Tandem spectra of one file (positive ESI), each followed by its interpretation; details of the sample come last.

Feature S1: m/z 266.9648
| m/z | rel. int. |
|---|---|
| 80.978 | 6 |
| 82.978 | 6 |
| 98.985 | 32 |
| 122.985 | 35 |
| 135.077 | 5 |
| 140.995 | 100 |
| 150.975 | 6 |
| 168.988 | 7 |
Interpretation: Likely formula C3H8O10P2 ([M+H]+, ion C3H9O10P2+). Estimated probability 0.85. Elutes at 86 s.
Candidates for C3H8O10P2 [M+H]+, with the chance of each: 0.49 1,3-Bisphosphoglyceric acid, O=C(OP(=O)(O)O)C(O)COP(=O)(O)O; 0.12 2,3-Bisphosphoglyceric acid, O=C(O)C(COP(=O)(O)O)OP(=O)(O)O; 0.08 phosphono 3-hydroxy-2-phosphonooxypropanoate, O=C(OP(=O)(O)O)C(CO)OP(=O)(O)O; 0.04 O=C(O)C(O)COP(=O)(O)OP(=O)(O)O; 0.27 none of these

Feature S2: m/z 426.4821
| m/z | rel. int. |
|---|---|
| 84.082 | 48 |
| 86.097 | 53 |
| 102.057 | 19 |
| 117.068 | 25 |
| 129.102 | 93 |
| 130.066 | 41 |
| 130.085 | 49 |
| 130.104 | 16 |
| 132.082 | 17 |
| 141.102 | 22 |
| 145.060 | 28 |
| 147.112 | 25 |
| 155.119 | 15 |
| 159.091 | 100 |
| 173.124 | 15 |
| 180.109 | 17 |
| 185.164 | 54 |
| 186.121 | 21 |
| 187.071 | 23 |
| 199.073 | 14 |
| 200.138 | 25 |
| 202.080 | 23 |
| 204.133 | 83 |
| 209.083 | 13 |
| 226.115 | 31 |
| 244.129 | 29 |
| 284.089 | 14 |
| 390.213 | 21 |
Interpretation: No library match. No confident formula. By mass alone: 147.112 C6H15N2O2+, 145.060 C5H9N2O3+, 130.066 C9H8N+, 86.097 C5H12N+, 84.082 C5H10N+. Often a marker: 130.066 (indole methylene), 86.097 (leucine or isoleucine immonium), 84.082 (lysine or pipecolate immonium); isomers are possible. Elutes at 186 s.

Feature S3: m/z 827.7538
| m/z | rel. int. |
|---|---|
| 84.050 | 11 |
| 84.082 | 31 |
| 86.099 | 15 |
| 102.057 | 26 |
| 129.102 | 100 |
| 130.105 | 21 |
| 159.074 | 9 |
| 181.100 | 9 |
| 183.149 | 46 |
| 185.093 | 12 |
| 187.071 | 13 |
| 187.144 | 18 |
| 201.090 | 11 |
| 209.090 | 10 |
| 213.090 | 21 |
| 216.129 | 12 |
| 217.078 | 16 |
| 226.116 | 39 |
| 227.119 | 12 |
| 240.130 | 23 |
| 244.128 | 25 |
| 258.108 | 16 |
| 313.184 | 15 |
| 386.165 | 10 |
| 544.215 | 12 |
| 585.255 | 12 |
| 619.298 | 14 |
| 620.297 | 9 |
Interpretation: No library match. No confident formula. By mass alone: 84.082 C5H10N+. Often a marker: 84.082 (lysine or pipecolate immonium); isomers are possible. Elutes at 198 s.

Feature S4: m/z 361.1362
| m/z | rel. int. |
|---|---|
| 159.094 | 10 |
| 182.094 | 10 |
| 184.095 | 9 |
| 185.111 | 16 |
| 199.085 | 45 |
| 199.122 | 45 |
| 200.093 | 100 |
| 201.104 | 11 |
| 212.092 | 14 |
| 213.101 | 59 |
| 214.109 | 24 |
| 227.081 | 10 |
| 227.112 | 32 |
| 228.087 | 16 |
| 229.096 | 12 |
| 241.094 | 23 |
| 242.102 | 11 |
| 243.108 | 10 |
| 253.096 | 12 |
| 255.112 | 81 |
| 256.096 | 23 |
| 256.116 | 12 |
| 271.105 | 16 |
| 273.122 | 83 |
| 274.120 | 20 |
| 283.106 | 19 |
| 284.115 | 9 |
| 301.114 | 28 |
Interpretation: Best ion formula, uncertain: C18H21N2O6+. Estimated probability 0.69. Elutes at 210 s.

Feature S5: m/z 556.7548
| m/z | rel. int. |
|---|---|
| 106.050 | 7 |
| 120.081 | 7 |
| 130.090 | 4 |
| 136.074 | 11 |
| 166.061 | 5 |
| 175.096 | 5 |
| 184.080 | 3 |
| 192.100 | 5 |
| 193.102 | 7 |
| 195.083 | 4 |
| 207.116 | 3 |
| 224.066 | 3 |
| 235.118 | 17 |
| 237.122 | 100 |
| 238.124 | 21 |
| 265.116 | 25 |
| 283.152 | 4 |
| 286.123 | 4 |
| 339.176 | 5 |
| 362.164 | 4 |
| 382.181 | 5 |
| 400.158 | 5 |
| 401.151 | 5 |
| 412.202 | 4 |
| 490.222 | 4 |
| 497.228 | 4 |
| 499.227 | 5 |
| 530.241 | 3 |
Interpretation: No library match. No confident formula. By mass alone: 120.081 C8H10N+, 106.050 C3H8NO3+. Elutes at 230 s.

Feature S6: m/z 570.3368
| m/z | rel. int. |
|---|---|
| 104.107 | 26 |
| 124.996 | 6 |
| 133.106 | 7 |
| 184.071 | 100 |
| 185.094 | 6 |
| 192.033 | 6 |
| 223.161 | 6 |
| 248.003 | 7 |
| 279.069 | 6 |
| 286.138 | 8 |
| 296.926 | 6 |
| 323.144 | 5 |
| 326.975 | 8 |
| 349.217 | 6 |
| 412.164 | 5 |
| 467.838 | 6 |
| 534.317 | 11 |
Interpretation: Ion formula C26H53NO10P+; adduct and structure open. A better scan would help confirm this. Elutes at 255 s.

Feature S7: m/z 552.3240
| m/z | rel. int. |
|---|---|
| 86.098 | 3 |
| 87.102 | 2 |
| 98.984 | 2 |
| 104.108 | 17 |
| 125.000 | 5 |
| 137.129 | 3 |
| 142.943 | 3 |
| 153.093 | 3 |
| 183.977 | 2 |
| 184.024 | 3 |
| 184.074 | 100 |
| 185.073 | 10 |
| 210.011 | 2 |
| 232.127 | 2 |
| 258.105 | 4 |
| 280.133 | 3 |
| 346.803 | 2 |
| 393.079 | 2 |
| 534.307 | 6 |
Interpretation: Fragment formulas: 125.000 C2H6O4P+, 104.108 C5H14NO+. Tentatively the lipid LPC 18:2;O2 (C26H50NO9P, [M+H]+). Estimated probability 0.87. Elutes at 298 s.

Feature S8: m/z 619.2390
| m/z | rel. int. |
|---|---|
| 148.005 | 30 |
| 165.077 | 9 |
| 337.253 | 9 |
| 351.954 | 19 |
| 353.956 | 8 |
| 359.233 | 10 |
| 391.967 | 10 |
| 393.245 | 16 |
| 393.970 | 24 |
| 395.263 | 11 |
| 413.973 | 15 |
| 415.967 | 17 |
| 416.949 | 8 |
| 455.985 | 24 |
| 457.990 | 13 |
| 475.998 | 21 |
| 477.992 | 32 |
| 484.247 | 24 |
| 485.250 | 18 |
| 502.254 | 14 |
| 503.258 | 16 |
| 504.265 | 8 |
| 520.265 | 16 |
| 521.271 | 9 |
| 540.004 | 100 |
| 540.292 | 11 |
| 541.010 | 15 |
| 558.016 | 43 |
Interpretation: Best ion formula, uncertain: C26H45NNaO10S2+. What was isolated is the M+1 isotope of that ion. Elutes at 323 s.

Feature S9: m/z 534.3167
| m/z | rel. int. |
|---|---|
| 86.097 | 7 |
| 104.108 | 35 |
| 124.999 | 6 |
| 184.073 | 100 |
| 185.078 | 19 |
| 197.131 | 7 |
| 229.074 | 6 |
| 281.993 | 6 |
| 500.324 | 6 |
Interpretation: Fragment formulas: 124.999 C2H6O4P+, 104.108 C5H14NO+, 86.097 C5H12N+. Likely the lipid PC 18:2 (C26H48NO8P, [M+H]+). Estimated probability 0.85. Elutes at 332 s.

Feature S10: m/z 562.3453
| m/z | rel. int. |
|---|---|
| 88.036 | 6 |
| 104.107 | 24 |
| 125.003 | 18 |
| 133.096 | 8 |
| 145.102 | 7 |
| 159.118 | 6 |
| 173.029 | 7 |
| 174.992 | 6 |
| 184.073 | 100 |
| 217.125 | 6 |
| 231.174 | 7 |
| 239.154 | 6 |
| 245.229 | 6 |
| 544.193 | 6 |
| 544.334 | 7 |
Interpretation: Tentatively the lipid PC 20:2 (C28H52NO8P, [M+H]+). Estimated probability 0.67. Elutes at 344 s.

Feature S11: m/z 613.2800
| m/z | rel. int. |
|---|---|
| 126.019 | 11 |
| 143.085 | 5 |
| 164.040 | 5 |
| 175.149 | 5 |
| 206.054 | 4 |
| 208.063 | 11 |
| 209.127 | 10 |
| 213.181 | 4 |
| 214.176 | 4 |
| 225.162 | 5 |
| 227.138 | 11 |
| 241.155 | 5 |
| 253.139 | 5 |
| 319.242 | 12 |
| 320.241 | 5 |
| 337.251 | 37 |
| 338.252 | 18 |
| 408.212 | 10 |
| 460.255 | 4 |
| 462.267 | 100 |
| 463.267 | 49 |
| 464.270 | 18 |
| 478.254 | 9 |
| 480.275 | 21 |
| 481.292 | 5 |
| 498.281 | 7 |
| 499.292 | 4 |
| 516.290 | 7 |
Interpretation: Tentatively 3-Sulfocholyltaurine, CC(CCC(=O)NCCS(=O)(=O)O)C1CCC2C3C(O)CC4CC(OS(=O)(=O)O)CCC4(C)C3CC(O)C12C or a related isomer (C26H45NO10S2, [M+NH4]+). Likely class: Steroids and steroid derivatives. Estimated probability 0.52. Elutes at 346 s.
Candidates for C26H45NO10S2 [M+NH4]+, with the chance of each: 0.16 3-Sulfocholyltaurine, CC(CCC(=O)NCCS(=O)(=O)O)C1CCC2C3C(O)CC4CC(OS(=O)(=O)O)CCC4(C)C3CC(O)C12C; 0.14 CC(CCC(=O)NCCS(=O)(=O)O)C1CCC2C3C(OS(=O)(=O)O)CC4CC(O)CCC4(C)C3CC(O)C12C; 0.03 CC(CCC(=O)NCCS(=O)(=O)O)C1CCC2C3C(O)CC4CC(O)CCC4(C)C3CC(OS(=O)(=O)O)C12C (in silico); 0.67 none of these

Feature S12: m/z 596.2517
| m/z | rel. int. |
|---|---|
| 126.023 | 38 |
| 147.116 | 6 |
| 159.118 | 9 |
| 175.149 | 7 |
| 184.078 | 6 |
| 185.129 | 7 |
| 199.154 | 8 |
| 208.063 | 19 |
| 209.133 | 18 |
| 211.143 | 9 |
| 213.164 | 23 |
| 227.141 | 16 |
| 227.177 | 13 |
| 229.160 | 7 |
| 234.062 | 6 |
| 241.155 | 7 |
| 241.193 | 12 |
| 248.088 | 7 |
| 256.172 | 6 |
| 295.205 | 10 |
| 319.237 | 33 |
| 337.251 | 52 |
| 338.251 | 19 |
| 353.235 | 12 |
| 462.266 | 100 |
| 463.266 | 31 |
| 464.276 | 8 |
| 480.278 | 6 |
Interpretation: Tentatively 3-Sulfocholyltaurine, CC(CCC(=O)NCCS(=O)(=O)O)C1CCC2C3C(O)CC4CC(OS(=O)(=O)O)CCC4(C)C3CC(O)C12C or a related isomer (C26H45NO10S2, [M+H]+). Likely class: Steroids and steroid derivatives. Estimated probability 0.52. Elutes at 354 s.
Candidates for C26H45NO10S2 [M+H]+, with the chance of each: 0.40 3-Sulfocholyltaurine, CC(CCC(=O)NCCS(=O)(=O)O)C1CCC2C3C(O)CC4CC(OS(=O)(=O)O)CCC4(C)C3CC(O)C12C; 0.13 CC(CCC(=O)NCCS(=O)(=O)O)C1CCC2C3C(OS(=O)(=O)O)CC4CC(O)CCC4(C)C3CC(O)C12C; 0.06 CC(CCC(=O)NCCS(=O)(=O)O)C1CCC2C3C(OS(=O)(=O)O)C(O)C4CC(O)CCC4(C)C3CCC12C; 0.41 none of these

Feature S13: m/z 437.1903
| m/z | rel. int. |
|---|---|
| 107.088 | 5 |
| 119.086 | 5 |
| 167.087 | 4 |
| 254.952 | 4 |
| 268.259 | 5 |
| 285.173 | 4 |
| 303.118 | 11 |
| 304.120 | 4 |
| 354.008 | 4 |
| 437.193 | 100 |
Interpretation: Best ion formula, uncertain: C24H30NaO6+. A better scan would help confirm this. Elutes at 360 s.

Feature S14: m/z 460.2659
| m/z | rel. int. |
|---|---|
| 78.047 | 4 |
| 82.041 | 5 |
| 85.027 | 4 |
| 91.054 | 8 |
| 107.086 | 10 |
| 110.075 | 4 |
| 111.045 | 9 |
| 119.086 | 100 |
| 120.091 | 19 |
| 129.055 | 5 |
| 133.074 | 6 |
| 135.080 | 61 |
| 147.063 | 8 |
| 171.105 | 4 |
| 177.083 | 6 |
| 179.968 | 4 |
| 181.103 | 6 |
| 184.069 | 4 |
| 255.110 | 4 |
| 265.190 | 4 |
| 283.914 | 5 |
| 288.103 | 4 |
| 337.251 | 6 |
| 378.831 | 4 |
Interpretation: Best ion formula, uncertain: C26H38NO6+. A better scan would help confirm this. Estimated probability 0.70. Elutes at 362 s.

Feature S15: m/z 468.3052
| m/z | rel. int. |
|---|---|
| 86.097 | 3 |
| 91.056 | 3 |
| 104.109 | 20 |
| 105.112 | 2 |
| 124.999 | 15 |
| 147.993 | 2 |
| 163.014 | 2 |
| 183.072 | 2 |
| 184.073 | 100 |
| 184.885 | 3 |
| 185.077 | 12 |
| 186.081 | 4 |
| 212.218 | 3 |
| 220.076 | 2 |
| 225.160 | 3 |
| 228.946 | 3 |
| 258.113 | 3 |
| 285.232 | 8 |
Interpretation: Ion formula C22H47NO7P+; adduct and structure open. Likely class: Glycerophospholipids. A better scan would help confirm this. Estimated probability 0.97. Elutes at 362 s.

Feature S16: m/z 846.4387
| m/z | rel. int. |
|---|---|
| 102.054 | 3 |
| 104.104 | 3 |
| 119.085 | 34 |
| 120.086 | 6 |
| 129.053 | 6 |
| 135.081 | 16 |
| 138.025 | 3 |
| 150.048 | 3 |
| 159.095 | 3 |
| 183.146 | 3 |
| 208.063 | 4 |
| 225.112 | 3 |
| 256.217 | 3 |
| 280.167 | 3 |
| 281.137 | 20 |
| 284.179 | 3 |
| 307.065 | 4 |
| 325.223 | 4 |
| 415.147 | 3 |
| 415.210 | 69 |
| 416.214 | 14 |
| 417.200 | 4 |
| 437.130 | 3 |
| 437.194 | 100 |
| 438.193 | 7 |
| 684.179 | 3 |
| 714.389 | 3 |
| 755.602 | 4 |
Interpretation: Best ion formula, uncertain: C48H64NO12+. Another ion of the same compound would help confirm this. Estimated probability 0.68. Elutes at 363 s.

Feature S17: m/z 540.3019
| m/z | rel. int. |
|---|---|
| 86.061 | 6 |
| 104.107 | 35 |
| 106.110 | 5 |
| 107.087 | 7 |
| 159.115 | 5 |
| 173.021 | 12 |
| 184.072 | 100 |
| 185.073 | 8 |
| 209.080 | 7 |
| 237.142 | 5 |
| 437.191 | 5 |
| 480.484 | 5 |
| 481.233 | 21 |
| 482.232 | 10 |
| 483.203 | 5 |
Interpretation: Best ion formula, uncertain: C26H48NNaO7P+. Likely class: Glycerophospholipids. Estimated probability 0.74. Elutes at 366 s.

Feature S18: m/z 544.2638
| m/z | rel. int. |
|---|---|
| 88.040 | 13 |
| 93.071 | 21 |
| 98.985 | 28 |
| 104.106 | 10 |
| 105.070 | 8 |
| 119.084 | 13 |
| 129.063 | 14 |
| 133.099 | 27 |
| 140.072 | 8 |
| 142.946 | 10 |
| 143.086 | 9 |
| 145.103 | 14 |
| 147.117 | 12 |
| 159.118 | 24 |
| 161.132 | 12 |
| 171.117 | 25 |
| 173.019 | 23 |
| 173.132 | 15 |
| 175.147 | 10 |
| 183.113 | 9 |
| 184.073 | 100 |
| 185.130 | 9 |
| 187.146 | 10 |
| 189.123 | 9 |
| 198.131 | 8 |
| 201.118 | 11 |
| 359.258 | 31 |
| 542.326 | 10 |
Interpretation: Peaks explained: 359.258 C23H35O3+, 98.985 H4O4P+. Tentatively the lipid LPS 20:5 (C26H42NO9P, [M+H]+). Estimated probability 0.58. Elutes at 371 s.

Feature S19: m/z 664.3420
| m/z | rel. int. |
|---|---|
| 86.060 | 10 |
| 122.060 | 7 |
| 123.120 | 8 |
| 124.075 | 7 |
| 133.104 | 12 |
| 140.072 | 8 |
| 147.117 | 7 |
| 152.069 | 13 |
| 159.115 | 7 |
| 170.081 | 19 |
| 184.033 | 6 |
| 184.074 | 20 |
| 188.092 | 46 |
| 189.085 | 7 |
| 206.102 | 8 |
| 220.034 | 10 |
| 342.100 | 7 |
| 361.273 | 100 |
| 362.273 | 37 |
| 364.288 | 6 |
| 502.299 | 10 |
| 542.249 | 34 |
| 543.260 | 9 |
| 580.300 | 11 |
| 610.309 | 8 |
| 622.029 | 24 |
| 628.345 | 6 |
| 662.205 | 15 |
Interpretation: Likely formula C31H54NO12P ([M+H]+, ion C31H55NO12P+). A better scan would help confirm this. Estimated probability 0.74. Elutes at 371 s.
Candidates for C31H54NO12P [M+H]+, with the chance of each: 0.09 CCCCCC=CCC=CCC=CCC=CCCCC(=O)OC(CO)COP(=O)(O)OCCNCC1(O)OCC(O)C(O)C1O (in silico); 0.05 CCCCCC=CCC=CCC=CCC=CCCCC(=O)OCC(O)COP(=O)(O)OCCNCC1(O)OCC(O)C(O)C1O (in silico); 0.86 none of these

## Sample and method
Species: Mus musculus
Instrument: maXis 4G
Extract: methanol-water (7:3)
Material: blood
Treatment: vehicle
Title: Bile acids gavage experiment
